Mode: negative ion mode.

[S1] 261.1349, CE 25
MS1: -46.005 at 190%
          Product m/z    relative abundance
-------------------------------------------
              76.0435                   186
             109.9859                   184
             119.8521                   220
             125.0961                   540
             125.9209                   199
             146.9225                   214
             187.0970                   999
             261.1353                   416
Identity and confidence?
Best ion formula, uncertain: C12H21O6-. Retention 1301 s.

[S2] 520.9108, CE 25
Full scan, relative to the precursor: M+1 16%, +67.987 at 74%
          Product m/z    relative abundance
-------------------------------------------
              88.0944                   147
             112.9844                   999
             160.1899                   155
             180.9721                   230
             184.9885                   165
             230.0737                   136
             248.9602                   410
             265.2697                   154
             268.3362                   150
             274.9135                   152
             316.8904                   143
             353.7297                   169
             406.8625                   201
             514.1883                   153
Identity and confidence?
Reads as inorganic or metal-containing ion. This scan alone may not settle the call. (p = 0.78). Retention 1312 s.

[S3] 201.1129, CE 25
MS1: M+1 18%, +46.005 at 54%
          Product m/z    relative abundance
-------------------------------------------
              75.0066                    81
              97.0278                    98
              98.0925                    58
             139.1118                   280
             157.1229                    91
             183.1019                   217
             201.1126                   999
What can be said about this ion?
Best ion formula, uncertain: C10H17O4-. Retention 1310 s.

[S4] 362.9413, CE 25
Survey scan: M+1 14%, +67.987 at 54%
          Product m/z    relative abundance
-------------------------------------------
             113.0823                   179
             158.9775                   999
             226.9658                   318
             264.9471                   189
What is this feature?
Reads as inorganic or metal-containing ion. (p = 0.65). Retention 1298 s.

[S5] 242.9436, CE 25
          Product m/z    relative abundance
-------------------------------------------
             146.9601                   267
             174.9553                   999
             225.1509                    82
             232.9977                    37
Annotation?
Reads as inorganic or metal-containing ion. This scan alone may not settle the call. (p = 0.78) The spectrum may be mixed. Retention 1308 s.

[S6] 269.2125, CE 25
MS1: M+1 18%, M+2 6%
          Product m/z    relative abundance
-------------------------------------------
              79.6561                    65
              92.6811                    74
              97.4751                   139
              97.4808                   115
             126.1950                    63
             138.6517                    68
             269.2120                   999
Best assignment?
The ion is C16H29O3-. This scan alone may not settle the call. Retention 1299 s.

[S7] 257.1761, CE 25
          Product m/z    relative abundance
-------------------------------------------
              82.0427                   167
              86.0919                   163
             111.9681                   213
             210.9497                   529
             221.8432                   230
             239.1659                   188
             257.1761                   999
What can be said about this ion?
Ion C14H25O4-, likely [M-H]- of C14H26O4; structure open. The spectrum may be mixed. Retention 1313 s.

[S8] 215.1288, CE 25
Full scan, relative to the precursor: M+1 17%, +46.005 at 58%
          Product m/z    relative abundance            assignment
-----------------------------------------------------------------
              75.0070                   108
             125.8720                   149
             153.1275                   125 C10H17O- (loss of CH2O3)
             197.1181                   207 C11H17O3- (loss of H2O)
             215.1286                   999           precursor
Annotation?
Ion C11H19O4-, likely [M-H]- of C11H20O4; structure open. (p = 0.79). Retention 1303 s.
Chance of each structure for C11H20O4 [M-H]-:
30% Undecanedioic acid, O=C(O)CCCCCCCCCC(=O)O
70% not listed

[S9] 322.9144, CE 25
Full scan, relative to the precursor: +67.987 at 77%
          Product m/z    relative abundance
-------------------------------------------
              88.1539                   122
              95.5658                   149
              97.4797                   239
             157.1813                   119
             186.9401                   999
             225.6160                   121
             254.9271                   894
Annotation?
Likely salt cluster ion: C2H6O7F3Na2K2-. This scan alone may not settle the call. (p = 0.95). Retention 1301 s.

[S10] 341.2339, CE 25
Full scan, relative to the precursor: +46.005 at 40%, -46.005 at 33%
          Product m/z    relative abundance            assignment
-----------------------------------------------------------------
              75.0070                   353
              98.5058                   221
             165.8891                   241
             297.2440                   999 C18H33O3- (loss of CO2)
Annotation?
Best ion formula, uncertain: C19H33O5-. (p = 0.64). Retention 1300 s.

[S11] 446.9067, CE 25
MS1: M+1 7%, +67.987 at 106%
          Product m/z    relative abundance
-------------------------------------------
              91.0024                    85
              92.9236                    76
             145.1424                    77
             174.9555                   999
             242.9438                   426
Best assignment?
Reads as inorganic or metal-containing ion. (p = 0.65). Retention 1304 s.

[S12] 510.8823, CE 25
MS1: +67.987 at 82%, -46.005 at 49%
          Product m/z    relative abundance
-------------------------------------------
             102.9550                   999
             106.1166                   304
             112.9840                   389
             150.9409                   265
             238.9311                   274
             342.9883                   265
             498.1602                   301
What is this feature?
Reads as inorganic or metal-containing ion. (p = 0.65). Retention 1304 s.

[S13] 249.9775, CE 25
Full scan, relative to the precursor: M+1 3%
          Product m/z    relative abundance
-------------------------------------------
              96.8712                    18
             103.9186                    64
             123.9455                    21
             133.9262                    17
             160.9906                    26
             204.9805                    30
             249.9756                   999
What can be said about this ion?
Reads as inorganic or metal-containing ion. (p = 0.80). Retention 1300 s.

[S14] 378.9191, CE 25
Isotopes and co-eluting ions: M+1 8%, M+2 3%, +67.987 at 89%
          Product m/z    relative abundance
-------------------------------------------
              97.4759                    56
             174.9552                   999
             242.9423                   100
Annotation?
Reads as inorganic or metal-containing ion. (p = 0.80). Retention 1296 s.

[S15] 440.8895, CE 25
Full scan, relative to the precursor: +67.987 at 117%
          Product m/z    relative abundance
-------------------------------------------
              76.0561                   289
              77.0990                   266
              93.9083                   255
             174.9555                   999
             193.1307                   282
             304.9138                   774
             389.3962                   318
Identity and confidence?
Reads as inorganic or metal-containing ion. This scan alone may not settle the call. (p = 0.78). Retention 1315 s.

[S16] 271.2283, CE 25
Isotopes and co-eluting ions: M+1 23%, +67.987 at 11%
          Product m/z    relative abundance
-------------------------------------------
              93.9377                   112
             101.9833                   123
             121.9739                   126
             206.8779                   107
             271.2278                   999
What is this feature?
Best ion formula, uncertain: C16H31O3-. This scan alone may not settle the call. Retention 1306 s.

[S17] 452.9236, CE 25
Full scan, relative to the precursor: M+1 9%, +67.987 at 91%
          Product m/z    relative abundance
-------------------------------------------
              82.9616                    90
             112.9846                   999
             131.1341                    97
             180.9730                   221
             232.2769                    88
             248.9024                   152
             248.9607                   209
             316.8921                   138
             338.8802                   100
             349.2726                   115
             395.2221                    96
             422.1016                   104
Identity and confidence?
Reads as inorganic or metal-containing ion. (p = 0.80). Retention 1303 s.

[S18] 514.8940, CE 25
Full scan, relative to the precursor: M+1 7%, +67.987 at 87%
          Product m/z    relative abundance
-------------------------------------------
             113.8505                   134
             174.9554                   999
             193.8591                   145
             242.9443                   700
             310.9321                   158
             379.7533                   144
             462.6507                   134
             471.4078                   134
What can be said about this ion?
Reads as inorganic or metal-containing ion. (p = 0.80). Retention 1305 s.

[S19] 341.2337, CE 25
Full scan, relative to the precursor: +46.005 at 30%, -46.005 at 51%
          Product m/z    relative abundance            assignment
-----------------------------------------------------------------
              97.4797                   280
             107.5430                   242
             222.8409                   263
             228.4838                   179
             297.2441                   999 C18H33O3- (loss of CO2)
Annotation?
The ion is C19H33O5-. (p = 0.98). Retention 1307 s.

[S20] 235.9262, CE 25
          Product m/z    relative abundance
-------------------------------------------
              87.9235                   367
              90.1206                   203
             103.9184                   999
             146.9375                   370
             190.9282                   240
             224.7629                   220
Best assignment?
Reads as inorganic or metal-containing ion. (p = 0.80). Retention 1302 s.

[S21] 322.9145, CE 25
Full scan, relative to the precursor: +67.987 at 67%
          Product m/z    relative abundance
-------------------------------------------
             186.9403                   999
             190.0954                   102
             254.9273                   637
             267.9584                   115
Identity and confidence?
Reads as inorganic or metal-containing ion. (p = 0.65). Retention 1294 s.

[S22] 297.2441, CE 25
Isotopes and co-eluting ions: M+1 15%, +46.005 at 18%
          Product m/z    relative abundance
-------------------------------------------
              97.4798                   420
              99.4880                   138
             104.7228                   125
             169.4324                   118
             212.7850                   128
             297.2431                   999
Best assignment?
Best ion formula, uncertain: C18H33O3-. This scan alone may not settle the call. Retention 1305 s.

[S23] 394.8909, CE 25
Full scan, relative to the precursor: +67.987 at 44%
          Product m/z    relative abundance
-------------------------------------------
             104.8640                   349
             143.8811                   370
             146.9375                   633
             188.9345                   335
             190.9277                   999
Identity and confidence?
Reads as inorganic or metal-containing ion. (p = 0.65). Retention 1299 s.

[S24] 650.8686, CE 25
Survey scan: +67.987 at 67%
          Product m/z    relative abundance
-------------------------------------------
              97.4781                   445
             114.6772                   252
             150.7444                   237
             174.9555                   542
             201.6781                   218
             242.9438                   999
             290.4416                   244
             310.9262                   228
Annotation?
Reads as inorganic or metal-containing ion. This scan alone may not settle the call. (p = 0.78). Retention 1297 s.

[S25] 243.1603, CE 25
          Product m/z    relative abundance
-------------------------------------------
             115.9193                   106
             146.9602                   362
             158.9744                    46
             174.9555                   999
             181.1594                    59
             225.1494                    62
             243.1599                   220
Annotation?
Best ion formula, uncertain: C13H23O4-. Much of the strong signal is not assigned to this ion. The spectrum may be mixed. Retention 1307 s.

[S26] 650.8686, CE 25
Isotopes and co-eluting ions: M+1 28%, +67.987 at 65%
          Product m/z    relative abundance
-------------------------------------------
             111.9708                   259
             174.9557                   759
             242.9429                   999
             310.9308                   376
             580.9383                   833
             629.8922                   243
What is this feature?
Reads as inorganic or metal-containing ion. (p = 0.80). Retention 1310 s.

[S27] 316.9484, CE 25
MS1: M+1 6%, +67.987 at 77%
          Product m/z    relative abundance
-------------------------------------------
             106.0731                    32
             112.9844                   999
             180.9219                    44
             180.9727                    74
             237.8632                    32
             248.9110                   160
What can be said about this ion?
Reads as inorganic or metal-containing ion. (p = 0.80). Retention 1296 s.

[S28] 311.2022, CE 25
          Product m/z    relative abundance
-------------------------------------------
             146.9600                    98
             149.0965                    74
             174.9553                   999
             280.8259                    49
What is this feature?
Best ion formula, uncertain: C21H27O2-. Much of the strong signal is not assigned to this ion. The spectrum may be mixed. Retention 1313 s.

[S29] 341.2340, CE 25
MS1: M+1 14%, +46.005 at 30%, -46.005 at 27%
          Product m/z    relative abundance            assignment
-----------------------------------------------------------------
              81.9199                   188
             102.8869                   199
             297.2440                   999 C18H33O3- (loss of CO2)
             334.1277                   198
Identity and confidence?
Best ion formula, uncertain: C19H33O5-. This scan alone may not settle the call. (p = 0.86). Retention 1314 s.

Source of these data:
Organism: Homo sapiens
Instrument: Thermo Q Exactive Orbitrap
Sample metadata: blank or medium control
Medium: DMEM with 10% fetal bovine serum
Genotype: control shRNA (shNC)
Method: negative ion mode
Material: renal cancer cells
Strain: RCC4
Extract: methanol-chloroform lipid extraction
Title: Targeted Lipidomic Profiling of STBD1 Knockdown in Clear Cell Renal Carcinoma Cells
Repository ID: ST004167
